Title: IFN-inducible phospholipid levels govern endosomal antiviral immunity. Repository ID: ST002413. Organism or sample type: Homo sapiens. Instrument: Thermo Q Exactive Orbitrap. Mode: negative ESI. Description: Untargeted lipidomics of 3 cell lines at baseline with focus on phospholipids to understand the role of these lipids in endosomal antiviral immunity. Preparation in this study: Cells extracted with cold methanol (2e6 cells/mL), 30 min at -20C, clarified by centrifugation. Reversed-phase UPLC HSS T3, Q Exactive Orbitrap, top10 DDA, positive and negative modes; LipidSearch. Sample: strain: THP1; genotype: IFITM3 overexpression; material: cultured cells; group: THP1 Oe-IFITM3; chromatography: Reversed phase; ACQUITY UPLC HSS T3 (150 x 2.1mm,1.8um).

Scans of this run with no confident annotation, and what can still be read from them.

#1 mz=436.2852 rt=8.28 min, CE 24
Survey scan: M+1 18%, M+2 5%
436.283:100[precursor] 355.349:21 196.037:43[C5H11NO5P-] 152.996:27[C3H6O5P-] 146.966:21 140.012:23[C2H7NO4P-] 92.076:35 78.958:17
Annotation: C21H43NO6P-; most likely C21H44NO6P as [M-H]-. No structure assigned. Likely class: Glycerophospholipids. A better scan would help confirm this.

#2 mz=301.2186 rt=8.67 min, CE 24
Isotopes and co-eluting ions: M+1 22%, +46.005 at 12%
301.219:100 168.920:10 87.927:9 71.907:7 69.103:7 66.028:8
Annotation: Ion formula probably C20H29O2-.

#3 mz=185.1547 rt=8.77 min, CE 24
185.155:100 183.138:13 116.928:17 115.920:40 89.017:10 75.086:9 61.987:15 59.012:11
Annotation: Ion formula probably C11H21O2-. A better scan would help confirm this. The spectrum may be mixed.
